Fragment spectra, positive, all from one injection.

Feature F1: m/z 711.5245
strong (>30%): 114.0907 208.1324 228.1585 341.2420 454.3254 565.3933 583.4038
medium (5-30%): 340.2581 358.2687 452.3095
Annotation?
Small ions: 114.0907 C6H12NO+. Formula candidates: C38H71N4O8+ (100% of fragment height). RT = 7.7 min

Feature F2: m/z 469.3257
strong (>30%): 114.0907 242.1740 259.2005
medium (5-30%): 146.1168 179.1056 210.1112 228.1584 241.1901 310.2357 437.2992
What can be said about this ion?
Losses from the precursor: CH4O to 437.2992. Formula candidates: C25H45N2O6+ (91% of fragment height). Assuming C25H45N2O6+: peaks explained: 437.2992 C24H41N2O5+, 310.2357 C18H32NO3+, 259.2005 C13H27N2O3+, 242.1740 C13H24NO3+, 241.1901 C13H25N2O2+, 228.1584 C12H22NO3+, 210.1112 C11H16NO3+, 179.1056 C11H15O2+, 146.1168 C7H16NO2+, 114.0907 C6H12NO+. RT = 7.9 min

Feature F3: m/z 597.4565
strong (>30%): 114.0908 [C6H12NO+] 208.1325 [C12H18NO2+] 451.3265 [C24H43N4O4+] 469.3367 [C24H45N4O5+]
medium (5-30%): 227.1750 [C12H23N2O2+] 228.1587 [C12H22NO3+] 242.1744 [C13H24NO3+] 244.2012 [C12H26N3O2+] 340.2580 [C18H34N3O3+] 341.2422 [C18H33N2O4+]
What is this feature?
Ion formula probably C32H61N4O6+. Confidence 0.84. RT = 7.3 min

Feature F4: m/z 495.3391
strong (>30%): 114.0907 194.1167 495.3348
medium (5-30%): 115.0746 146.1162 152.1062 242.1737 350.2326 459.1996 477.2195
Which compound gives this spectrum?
Small ions: 152.1062 C9H14NO+, 114.0907 C6H12NO+. RT = 8.0 min

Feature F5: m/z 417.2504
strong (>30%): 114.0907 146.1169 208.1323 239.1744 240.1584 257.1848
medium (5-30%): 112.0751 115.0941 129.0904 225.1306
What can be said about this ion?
Small ions: 146.1169 C7H16NO2+, 129.0904 C7H13O2+, 114.0907 C6H12NO+, 112.0751 C6H10NO+. RT = 8.0 min

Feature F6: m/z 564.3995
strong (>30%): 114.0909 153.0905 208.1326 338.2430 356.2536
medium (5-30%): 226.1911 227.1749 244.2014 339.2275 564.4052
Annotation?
Formula candidates: C31H54N3O6+ (91% of fragment height). Assuming C31H54N3O6+: fragment formulas: 356.2536 C18H34N3O4+, 339.2275 C18H31N2O4+, 338.2430 C18H32N3O3+, 244.2014 C12H26N3O2+, 227.1749 C12H23N2O2+, 226.1911 C12H24N3O+, 208.1326 C12H18NO2+, 153.0905 C9H13O2+, 114.0909 C6H12NO+. RT = 8.3 min

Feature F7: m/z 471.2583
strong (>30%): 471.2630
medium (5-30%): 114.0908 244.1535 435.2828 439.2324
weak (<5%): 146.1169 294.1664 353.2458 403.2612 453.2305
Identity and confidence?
Losses from the precursor: CH4O to 439.2324. Small ions: 146.1169 C7H16NO2+, 114.0908 C6H12NO+. RT = 8.0 min

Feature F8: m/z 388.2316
strong (>30%): 114.0909 [C6H12NO+] 115.0748 [C6H11O2+]
medium (5-30%): 96.0803 [C6H10N+] 116.0781 206.1169 [C12H16NO2+] 224.1274 [C12H18NO3+] 256.1537 [C13H22NO4+]
weak (<5%): 129.0905 [C7H13O2+] 225.1308 246.1692
Identity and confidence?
Likely formula C19H33NO7 ([M+H]+, ion C19H34NO7+). Confidence 0.86. RT = 6.9 min

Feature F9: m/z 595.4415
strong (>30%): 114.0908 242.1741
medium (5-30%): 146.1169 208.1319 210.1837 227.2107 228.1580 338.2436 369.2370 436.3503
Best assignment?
Small ions: 146.1169 C7H16NO2+, 114.0908 C6H12NO+. Formula candidates: C32H59N4O6+ (87% of fragment height). RT = 7.2 min

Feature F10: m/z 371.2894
strong (>30%): 114.0908 [C6H12NO+] 212.2000 [C13H26NO+] 243.1693 [C12H23N2O3+]
medium (5-30%): 208.1325 225.1591 [C12H21N2O2+] 227.1746 [C12H23N2O2+] 229.2267 [C13H29N2O+] 311.1624 353.1734 371.2890 [precursor]
Which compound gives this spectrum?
Ion formula probably C20H39N2O4+. Confidence 0.81. RT = 7.3 min

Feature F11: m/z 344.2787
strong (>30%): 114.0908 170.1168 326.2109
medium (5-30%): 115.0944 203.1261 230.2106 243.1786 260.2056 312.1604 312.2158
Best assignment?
Ion formula probably C19H38NO4+. RT = 8.2 min

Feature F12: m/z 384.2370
strong (>30%): 114.0908 [C6H12NO+] 146.1170 [C7H16NO2+]
medium (5-30%): 115.0940 161.0955 [C11H13O+] 163.1111 [C11H15O+] 168.1376 [C10H18NO+] 189.0903 [C12H13O2+] 274.1791 [C17H24NO2+] 306.2052 [C18H28NO3+ loss of C2H6O3] 307.2087
What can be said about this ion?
Likely formula C20H33NO6 ([M+H]+, ion C20H34NO6+). Confidence 0.85. RT = 6.9 min

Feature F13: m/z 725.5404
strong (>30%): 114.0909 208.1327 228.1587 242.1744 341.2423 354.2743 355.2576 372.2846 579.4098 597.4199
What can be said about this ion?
Small ions: 114.0909 C6H12NO+. Formula candidates: C39H73N4O8+ (100% of fragment height). RT = 8.4 min

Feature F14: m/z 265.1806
strong (>30%): 265.1789 [precursor]
weak (<5%): 114.0910 191.1067 [C12H15O2+ loss of C4H10O] 205.1209 [C13H17O2+ loss of C3H8O] 209.1168 [C12H17O3+ loss of C4H8] 223.1127 233.1154 237.1277 247.1148 247.1691 [C16H23O2+ loss of H2O]
Identity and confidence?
Ion formula probably C16H25O3+. Confidence 0.74. RT = 8.4 min

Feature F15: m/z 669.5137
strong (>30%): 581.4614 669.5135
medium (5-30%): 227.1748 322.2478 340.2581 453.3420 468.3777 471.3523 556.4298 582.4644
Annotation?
Unassigned. RT = 7.3 min

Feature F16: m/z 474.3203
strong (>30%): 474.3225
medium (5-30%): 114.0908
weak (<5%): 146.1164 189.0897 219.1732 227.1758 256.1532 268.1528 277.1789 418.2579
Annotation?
Losses from the precursor: C4H8 to 418.2579. Small ions: 114.0908 C6H12NO+. RT = 8.3 min

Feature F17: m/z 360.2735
strong (>30%): 114.0908 [C6H12NO+]
medium (5-30%): 242.1746 [C13H24NO3+]
weak (<5%): 158.1174 [C8H16NO2+] 182.1538 [C11H20NO+] 183.1567 211.1881 228.1592 300.1649 328.1611 342.1749
What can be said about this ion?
Ion formula probably C19H38NO5+. Confidence 0.79. RT = 8.4 min

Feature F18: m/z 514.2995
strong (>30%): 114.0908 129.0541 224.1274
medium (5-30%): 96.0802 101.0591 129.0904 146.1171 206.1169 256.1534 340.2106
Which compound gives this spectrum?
Formula candidates: C26H44NO9+ (91% of fragment height). Assuming C26H44NO9+: main product ions: 340.2106 C18H30NO5+, 256.1534 C13H22NO4+, 224.1274 C12H18NO3+, 206.1169 C12H16NO2+, 146.1171 C7H16NO2+, 129.0904 C7H13O2+, 129.0541 C6H9O3+, 114.0908 C6H12NO+, 101.0591 C5H9O2+, 96.0802 C6H10N+. RT = 7.7 min

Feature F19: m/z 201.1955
strong (>30%): 201.1954 [precursor]
medium (5-30%): 72.0439 [C3H6NO+]
weak (<5%): 89.0704 [C3H9N2O+] 130.1585 [C8H20N+ loss of C3H5NO] 156.1375 173.0955 177.0694
Annotation?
Likely formula C11H24N2O ([M+H]+, ion C11H25N2O+). Confidence 0.83. RT = 7.9 min

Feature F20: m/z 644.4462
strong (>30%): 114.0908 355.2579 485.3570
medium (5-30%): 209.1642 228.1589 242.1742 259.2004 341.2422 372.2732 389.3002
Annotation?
Small ions: 114.0908 C6H12NO+. RT = 7.5 min

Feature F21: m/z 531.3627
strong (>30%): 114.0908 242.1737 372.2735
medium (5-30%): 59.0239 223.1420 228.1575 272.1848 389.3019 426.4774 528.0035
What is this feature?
Small ions: 114.0908 C6H12NO+. Formula candidates: C27H51N2O8+ (56% of fragment height). RT = 7.6 min

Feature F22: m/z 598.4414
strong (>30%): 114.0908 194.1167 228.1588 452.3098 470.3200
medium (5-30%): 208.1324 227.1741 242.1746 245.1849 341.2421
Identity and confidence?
Small ions: 114.0908 C6H12NO+. Formula candidates: C32H60N3O7+ (100% of fragment height). RT = 8.3 min

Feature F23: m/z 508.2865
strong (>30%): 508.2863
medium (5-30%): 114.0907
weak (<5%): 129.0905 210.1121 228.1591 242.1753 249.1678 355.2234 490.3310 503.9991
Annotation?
Small ions: 129.0905 C7H13O2+, 114.0907 C6H12NO+. RT = 8.0 min

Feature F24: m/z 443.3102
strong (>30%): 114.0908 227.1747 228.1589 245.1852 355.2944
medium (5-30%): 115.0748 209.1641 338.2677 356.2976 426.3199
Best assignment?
Formula candidates: C23H43N2O6+ (83% of fragment height). Assuming C23H43N2O6+: fragment formulas: 355.2944 C20H39N2O3+, 338.2677 C20H36NO3+, 245.1852 C12H25N2O3+, 228.1589 C12H22NO3+, 227.1747 C12H23N2O2+, 209.1641 C12H21N2O+, 115.0748 C6H11O2+, 114.0908 C6H12NO+. RT = 7.2 min

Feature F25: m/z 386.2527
strong (>30%): 114.0908 [C6H12NO+] 146.1171 [C7H16NO2+]
medium (5-30%): 115.0941 129.0905 [C7H13O2+] 163.1113 [C11H15O+] 195.1378 [C12H19O2+] 276.1952 [C17H26NO2+] 308.2209 [C18H30NO3+ loss of C2H6O3] 310.2367 [C18H32NO3+ loss of C2H4O3]
weak (<5%): 191.1069
Annotation?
Likely formula C20H35NO6 ([M+H]+, ion C20H36NO6+). Confidence 0.82. RT = 7.1 min

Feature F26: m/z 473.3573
strong (>30%): 114.0908 [C6H12NO+]
medium (5-30%): 197.1641 [C11H21N2O+] 228.1581 [C12H22NO3+] 272.1826 276.2144 355.2580 [C19H35N2O4+] 372.2731 [C20H38NO5+] 389.2993 [C20H41N2O5+ loss of C5H8O] 441.1883 455.1998
Which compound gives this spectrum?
Ion formula probably C25H49N2O6+. Confidence 0.57. RT = 8.0 min

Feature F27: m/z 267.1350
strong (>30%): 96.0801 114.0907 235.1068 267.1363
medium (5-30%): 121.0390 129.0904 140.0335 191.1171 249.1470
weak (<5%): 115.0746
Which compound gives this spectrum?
Small ions: 140.0335 C6H6NO3+, 129.0904 C7H13O2+, 114.0907 C6H12NO+, 96.0801 C6H10N+. RT = 7.6 min

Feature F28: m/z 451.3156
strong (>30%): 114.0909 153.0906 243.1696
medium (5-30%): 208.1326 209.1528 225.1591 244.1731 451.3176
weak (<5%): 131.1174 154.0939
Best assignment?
Formula candidates: C25H43N2O5+ (80% of fragment height). Assuming C25H43N2O5+: peaks explained: 243.1696 C12H23N2O3+, 225.1591 C12H21N2O2+, 209.1528 C13H21O2+, 208.1326 C12H18NO2+, 153.0906 C9H13O2+, 131.1174 C6H15N2O+, 114.0909 C6H12NO+. RT = 8.4 min

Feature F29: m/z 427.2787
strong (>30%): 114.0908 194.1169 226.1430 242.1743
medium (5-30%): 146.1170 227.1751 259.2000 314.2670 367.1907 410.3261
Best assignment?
Small ions: 146.1170 C7H16NO2+, 114.0908 C6H12NO+. Formula candidates: C22H39N2O6+ (78% of fragment height). RT = 7.2 min

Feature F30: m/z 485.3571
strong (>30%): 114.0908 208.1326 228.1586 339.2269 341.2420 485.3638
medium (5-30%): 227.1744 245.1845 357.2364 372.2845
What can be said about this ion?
Formula candidates: C26H49N2O6+ (81% of fragment height). Assuming C26H49N2O6+: peaks explained: 357.2364 C18H33N2O5+, 341.2420 C18H33N2O4+, 339.2269 C18H31N2O4+, 245.1845 C12H25N2O3+, 228.1586 C12H22NO3+, 227.1744 C12H23N2O2+, 208.1326 C12H18NO2+, 114.0908 C6H12NO+. RT = 7.9 min

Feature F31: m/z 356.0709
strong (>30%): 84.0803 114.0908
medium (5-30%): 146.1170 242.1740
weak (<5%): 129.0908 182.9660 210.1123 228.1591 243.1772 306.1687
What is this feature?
Small ions: 146.1170 C7H16NO2+, 114.0908 C6H12NO+, 84.0803 C5H10N+. Possible markers: 84.0803 (lysine or pipecolate immonium). Formula candidates: C16H19ClNO4S+ (71% of fragment height). RT = 7.0 min

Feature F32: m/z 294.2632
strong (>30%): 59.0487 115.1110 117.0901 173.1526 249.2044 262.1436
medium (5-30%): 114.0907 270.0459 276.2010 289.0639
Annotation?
Losses from the precursor: C2H7N to 249.2044. Small ions: 59.0487 C3H7O+. RT = 7.2 min

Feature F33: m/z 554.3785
strong (>30%): 114.0908 [C6H12NO+] 208.1323 [C12H18NO2+] 242.1742 [C13H24NO3+] 259.2008 [C13H27N2O3+] 352.2583 [C19H34N3O3+] 353.2423 [C19H33N2O4+]
medium (5-30%): 146.1168 [C7H16NO2+] 228.1584 [C12H22NO3+] 258.1688 [C13H24NO4+] 370.2698
Best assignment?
Ion formula probably C29H52N3O7+. Confidence 0.51. RT = 7.1 min

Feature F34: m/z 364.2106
strong (>30%): 91.0536 [C7H7+]
medium (5-30%): 114.0907 [C6H12NO+] 204.1374 [C13H18NO+] 222.1479 [C13H20NO2+] 364.2154
weak (<5%): 129.0540 130.0859 224.1274 308.1173 332.1846 [C19H26NO4+ loss of CH4O]
Best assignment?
Ion formula probably C20H30NO5+. Confidence 0.68. RT = 7.9 min

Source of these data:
Source given for the study: environmental samples
Instrument: Q Exactive
Material: deep seawater dissolved organic matter
Setting: GOSHIP cruise, Pacific, deep water (>500 m)
Dataset: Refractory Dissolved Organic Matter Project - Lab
